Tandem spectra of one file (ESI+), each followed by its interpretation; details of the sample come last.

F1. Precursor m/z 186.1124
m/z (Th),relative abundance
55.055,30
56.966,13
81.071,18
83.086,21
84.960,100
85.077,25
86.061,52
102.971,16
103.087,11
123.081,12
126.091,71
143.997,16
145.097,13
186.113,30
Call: C9H16NO3+; most likely C9H15NO3 as [M+H]+. No structure assigned. It comes off at 3.7 min.
Annotated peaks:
186.113 = precursor
126.091 = C7H12NO+
123.081 = C8H11O+
86.061 = C4H8NO+
83.086 = C6H11+
81.071 = C6H9+
55.055 = C4H7+

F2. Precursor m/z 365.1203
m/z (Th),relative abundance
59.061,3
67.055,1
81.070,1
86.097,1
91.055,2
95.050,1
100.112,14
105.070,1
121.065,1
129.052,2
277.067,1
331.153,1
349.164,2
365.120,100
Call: Small ions: 121.065 C8H9O+, 105.070 C8H9+, 100.112 C6H14N+, 95.050 C6H7O+, 91.055 C7H7+, 81.070 C6H9+. It comes off at 4.6 min.

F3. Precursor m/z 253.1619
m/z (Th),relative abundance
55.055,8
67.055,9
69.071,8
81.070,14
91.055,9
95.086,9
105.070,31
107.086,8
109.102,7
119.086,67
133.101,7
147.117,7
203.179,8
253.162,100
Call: Ion formula probably C15H25OS+. It comes off at 11.5 min.
Annotated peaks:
253.162 = precursor
147.117 = C11H15+
133.101 = C10H13+
119.086 = C9H11+
109.102 = C8H13+
107.086 = C8H11+
105.070 = C8H9+
95.086 = C7H11+
91.055 = C7H7+
81.070 = C6H9+
69.071 = C5H9+
67.055 = C5H7+
55.055 = C4H7+

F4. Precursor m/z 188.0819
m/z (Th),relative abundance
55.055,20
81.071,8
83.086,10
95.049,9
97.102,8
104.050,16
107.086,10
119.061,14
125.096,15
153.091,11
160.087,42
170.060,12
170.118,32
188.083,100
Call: C10H10N3O+; most likely C10H9N3O as [M+H]+. No structure assigned. It comes off at 3.4 min.

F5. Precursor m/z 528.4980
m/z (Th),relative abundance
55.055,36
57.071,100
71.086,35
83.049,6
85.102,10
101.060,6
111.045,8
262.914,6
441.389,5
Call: Ion formula probably C32H66NO4+. It comes off at 14.9 min.
Annotated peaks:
111.045 = C6H7O2+
101.060 = C5H9O2+
85.102 = C6H13+
83.049 = C5H7O+
71.086 = C5H11+
57.071 = C4H9+
55.055 = C4H7+

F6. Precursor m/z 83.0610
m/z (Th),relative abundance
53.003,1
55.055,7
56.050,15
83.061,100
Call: C4H7N2+; most likely C4H6N2 as [M+H]+. No structure assigned. It comes off at 14.0 min.
Annotated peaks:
83.061 = precursor
56.050 = C3H6N+
Possible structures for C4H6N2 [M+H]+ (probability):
Fomepizole, Cc1cn[nH]c1 0.12
4-methylimidazole, Cc1cnc[nH]1 0.06
1-Methylimidazole, Cn1ccnc1 0.05
2-Methylimidazole, Cc1ncc[nH]1 0.04
other 0.73

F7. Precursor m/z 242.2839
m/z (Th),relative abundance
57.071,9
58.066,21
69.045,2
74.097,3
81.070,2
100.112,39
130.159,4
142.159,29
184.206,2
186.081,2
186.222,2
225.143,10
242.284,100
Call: Tentatively Tetrabutylammonium, CCCC[N+](CCCC)(CCCC)CCCC (C16H36N, [M]+). Class: Organonitrogen compounds. It comes off at 8.2 min.
Annotated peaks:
242.284 = precursor
186.222 = C12H28N+
184.206 = C12H26N+
142.159 = C9H20N+
130.159 = C8H20N+
100.112 = C6H14N+
74.097 = C4H12N+
58.066 = C3H8N+
57.071 = C4H9+
Possible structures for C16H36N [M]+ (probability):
Tetrabutylammonium, CCCC[N+](CCCC)(CCCC)CCCC 0.57
other 0.43

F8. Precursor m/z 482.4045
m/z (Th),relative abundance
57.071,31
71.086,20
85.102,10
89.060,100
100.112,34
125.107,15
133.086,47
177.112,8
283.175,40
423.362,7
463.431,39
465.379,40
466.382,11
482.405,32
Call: The ion is C25H56NO7+. Class: Organooxygen compounds. This scan alone may not settle the call. It comes off at 12.8 min.
Annotated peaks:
482.405 = precursor
465.379 = C25H53O7+
283.175 = C12H27O7+
85.102 = C6H13+
71.086 = C5H11+
57.071 = C4H9+

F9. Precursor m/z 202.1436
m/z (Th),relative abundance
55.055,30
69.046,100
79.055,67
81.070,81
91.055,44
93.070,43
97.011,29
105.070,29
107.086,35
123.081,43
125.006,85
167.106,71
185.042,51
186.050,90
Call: C10H20NO3+; most likely C10H16O3 as [M+NH4]+. No structure assigned. It comes off at 4.7 min.
Annotated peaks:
167.106 = C10H15O2+
123.081 = C8H11O+
107.086 = C8H11+
105.070 = C8H9+
93.070 = C7H9+
91.055 = C7H7+
81.070 = C6H9+
79.055 = C6H7+
55.055 = C4H7+

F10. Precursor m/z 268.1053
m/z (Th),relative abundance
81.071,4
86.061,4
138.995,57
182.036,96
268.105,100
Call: The ion is C13H15N3NaO2+. Another ion of the same compound would help confirm this. It comes off at 2.6 min.

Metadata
Study organism: Water
Study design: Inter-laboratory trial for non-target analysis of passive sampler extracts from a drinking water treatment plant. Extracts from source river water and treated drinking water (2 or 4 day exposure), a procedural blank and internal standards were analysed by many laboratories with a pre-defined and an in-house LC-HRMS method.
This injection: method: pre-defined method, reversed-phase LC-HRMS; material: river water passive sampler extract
Tags: Network
MassIVE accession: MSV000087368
